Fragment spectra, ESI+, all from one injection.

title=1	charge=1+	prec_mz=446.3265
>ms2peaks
52.9517,1
55.0548,1
70.0655,3 = C4H8N+
73.9424,1
86.0965,1
88.0392,1
116.0708,2 = C5H10NO2+
147.1180,1
157.8586,1
176.1181,1
177.1260,11
178.1338,2
193.0797,3
295.0904,1
314.2018,1
328.2264,4 = C21H30NO2+ (loss of C6H14O2)
346.2390,22 = C21H32NO3+ (loss of C6H12O)
364.2487,26 = C21H34NO4+ (loss of C6H10)
446.3270,100 = precursor
ID: Tentative composition C27H44NO4+. Estimated probability 0.56. Eluted at 290 s.

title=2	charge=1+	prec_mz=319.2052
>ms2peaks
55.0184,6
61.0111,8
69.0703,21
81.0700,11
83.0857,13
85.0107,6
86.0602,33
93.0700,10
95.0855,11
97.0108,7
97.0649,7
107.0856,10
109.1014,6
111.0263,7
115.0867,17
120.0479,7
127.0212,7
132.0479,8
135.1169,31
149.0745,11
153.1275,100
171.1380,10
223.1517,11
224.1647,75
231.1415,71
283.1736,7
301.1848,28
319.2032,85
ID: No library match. Formula candidates: C15H31N2O3S+ (score 0.27, explains 94%). Fragments with one fitting formula: 171.1380 C10H19O2+, 153.1275 C10H17O+, 135.1169 C10H15+, 115.0867 C5H11N2O+, 109.1014 C8H13+, 107.0856 C8H11+, 97.0649 C6H9O+, 95.0855 C7H11+, 93.0700 C7H9+, 86.0602 C4H8NO+, 83.0857 C6H11+, 81.0700 C6H9+, 69.0703 C5H9+, 55.0184 C3H3O+. Eluted at 290 s.

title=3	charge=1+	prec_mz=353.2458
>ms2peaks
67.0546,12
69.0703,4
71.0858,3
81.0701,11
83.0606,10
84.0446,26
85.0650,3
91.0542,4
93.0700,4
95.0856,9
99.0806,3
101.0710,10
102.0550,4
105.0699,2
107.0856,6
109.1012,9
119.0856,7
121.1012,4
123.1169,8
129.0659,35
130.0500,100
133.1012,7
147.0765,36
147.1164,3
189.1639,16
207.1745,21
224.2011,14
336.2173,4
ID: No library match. Formula candidates: C16H37N2O4S+ (score 0.41, explains 100%). Fragments with one fitting formula: 147.0765 C5H11N2O3+, 133.1012 C10H13+, 130.0500 C5H8NO3+, 129.0659 C5H9N2O2+, 123.1169 C9H15+, 119.0856 C9H11+, 109.1012 C8H13+, 107.0856 C8H11+, 101.0710 C4H9N2O+, 95.0856 C7H11+, 84.0446 C4H6NO+, 83.0606 C4H7N2+, 81.0701 C6H9+, 67.0546 C5H7+. Commonly read as 84.0446 (glutamate or glutamine fragment), though other structures fit. Eluted at 282 s.

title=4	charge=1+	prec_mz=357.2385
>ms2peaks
67.0546,8 = C5H7+
69.0702,7 = C5H9+
70.0655,5 = C4H8N+
71.0859,5 = C5H11+
81.0700,12 = C6H9+
83.0858,5 = C6H11+
84.0446,33 = C4H6NO+
86.0966,6 = C5H12N+
95.0857,18 = C7H11+
101.0711,13 = C4H9N2O+
109.1014,9 = C8H13+
129.0659,19 = C5H9N2O2+
130.0501,100 = C5H8NO3+
147.0767,30 = C5H11N2O3+
158.0250,5
175.1487,9 = C13H19+ (loss of C5H14N2O5)
193.1592,18 = C13H21O+ (loss of C5H12N2O4)
210.1857,6 = C13H24NO+ (loss of C5H9NO4)
211.1694,10 = C13H23O2+ (loss of C5H10N2O3)
228.1965,10 = C13H26NO2+ (loss of C5H7NO3)
249.1075,22
258.0579,6
261.1080,39
293.2090,56
295.0902,23
339.1172,7
339.2303,8
357.2435,5
ID: Likely formula C18H32N2O5 ([M+H]+, ion C18H33N2O5+). Estimated probability 0.84. Eluted at 287 s.
Possible structures for C18H32N2O5 [M+H]+ (probability): 11% CCCCCCCCCCC(=O)CC(=O)NC(CCC(N)=O)C(=O)O (in silico) | 89% none of these

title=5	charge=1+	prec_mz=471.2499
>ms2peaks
70.0656,2 = C4H8N+
72.0812,1 = C4H10N+
84.0810,1 = C5H10N+
86.0966,1 = C5H12N+
116.0708,1 = C5H10NO2+
130.0503,1 = C5H8NO3+
140.0685,2 = C5H11NNaO2+
171.0567,2 = C5H12N2NaOS+
201.0782,1
204.2547,1
262.2859,1
283.1089,2 = C11H20N2NaO3S+ (loss of C10H20O3)
301.1192,11 = C11H22N2NaO4S+ (loss of C10H18O2)
324.1611,1 = C15H27NNaO3S+ (loss of C6H13NO3)
341.1874,11 = C15H30N2NaO3S+ (loss of C6H10O3)
369.1819,1 = C16H30N2NaO4S+ (loss of C5H10O2)
397.1766,1 = C17H30N2NaO5S+ (loss of C4H10O)
423.2267,2
453.2383,4 = C21H38N2NaO5S+ (loss of H2O)
471.2503,100 = precursor
ID: Likely formula C21H40N2O6S ([M+Na]+, ion C21H40N2NaO6S+). Estimated probability 0.71. Eluted at 290 s.
Possible structures for C21H40N2O6S [M+Na]+ (probability): 13% CCCCCCCC(O)CC(=O)SCCNC(=O)CCNC(=O)C(O)C(C)(C)CO (in silico) | 87% none of these

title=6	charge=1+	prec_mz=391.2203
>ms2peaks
57.0705,3 = C4H9+
70.0657,1 = C4H8N+
71.0859,3 = C5H11+
74.0242,1
84.0812,1 = C5H10N+
123.0530,12 = C4H8N2NaO+
124.0375,2 = C4H7NNaO2+
149.0235,20 = C8H5O3+
151.0480,10 = C5H8N2NaO2+
152.0321,9 = C5H7NNaO3+
166.0536,1
167.0341,2 = C8H7O4+
169.0585,10 = C5H10N2NaO3+
194.0431,3 = C7H9NNaO4+ (loss of C12H23NO)
211.0691,2 = C7H12N2NaO4+ (loss of C12H20O)
239.0628,1
241.0736,1
244.1685,1
263.1620,5 = C14H24NaO3+ (loss of C5H8N2O2)
273.1531,1
283.1180,1
327.2348,1
346.0075,1
346.2001,8 = C18H29NNaO4+ (loss of CH3NO)
356.1863,1
373.2092,1 = C19H30N2NaO4+ (loss of H2O)
374.1937,13 = C19H29NNaO5+ (loss of NH3)
391.2206,100 = precursor
ID: Likely formula C19H32N2O5 ([M+Na]+, ion C19H32N2NaO5+). Likely class: Carboxylic acids and derivatives. Estimated probability 0.83. Eluted at 288 s.

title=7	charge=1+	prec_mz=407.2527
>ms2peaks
70.0656,6 = C4H8N+
80.9308,3
84.0446,4 = C4H6NO+
84.0812,21 = C5H10N+
95.0861,4 = C7H11+
102.0552,4 = C4H8NO2+
111.0555,7 = C5H7N2O+
123.0529,8 = C4H8N2NaO+
127.0052,3
129.0657,5 = C5H9N2O2+
130.0504,14 = C5H8NO3+
147.0770,9 = C5H11N2O3+
151.0481,9 = C5H8N2NaO2+
152.0314,6 = C5H7NNaO3+
157.0986,4
168.1228,4
169.0591,5 = C5H10N2NaO3+
210.1841,5
243.0873,6
343.1823,6
347.7355,4
371.2589,8
389.2411,39 = C20H34N2NaO4+ (loss of H2O)
407.2501,100 = precursor
ID: Likely formula C20H36N2O5 ([M+Na]+, ion C20H36N2NaO5+). This scan alone may not settle the call. Estimated probability 0.79. Eluted at 294 s.

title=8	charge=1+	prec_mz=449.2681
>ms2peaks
61.0112,5 = C2H5S+
69.0704,12 = C5H9+
70.0656,11 = C4H8N+
81.0703,5 = C6H9+
83.0859,4
84.0810,5 = C5H10N+
86.0602,18 = C4H8NO+
86.0967,5 = C5H12N+
95.0855,5 = C7H11+
107.0858,4
109.1017,4
115.0869,9 = C5H11N2O+
120.0489,5 = C4H10NOS+
132.0480,5 = C5H10NOS+
135.1168,17 = C10H15+
142.0863,7 = C7H12NO2+
149.0746,7 = C5H13N2OS+
153.1276,66 = C10H17O+
171.1387,6 = C10H19O2+
184.0977,7 = C9H14NO3+
193.0795,7 = C10H13N2S+
224.1647,46 = C13H22NO2+
231.1421,46 = C12H23O2S+
248.1679,4 = C12H26NO2S+
272.1648,4
301.1951,6 = C15H29N2O2S+ (loss of C6H12O4)
319.2056,100 = C15H31N2O3S+ (loss of C6H10O3)
431.2563,44
ID: Tentative composition C21H41N2O6S+. Another ion of the same compound would help confirm this. Estimated probability 0.72. Eluted at 291 s.

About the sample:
Organism listed for the study: Bacteria
MS platform: Q Exactive
Study design: Cheese-associated bacterial cultures were grown under different levels of iron limitation, with and without added iron, and extracted with methanol to look for siderophores. Cultures of two isolates and a CCA medium series are compared across dilution levels of the medium.
This injection: treatment: iron added; strain: JB182
Title: Cheese culture extracts 20190516
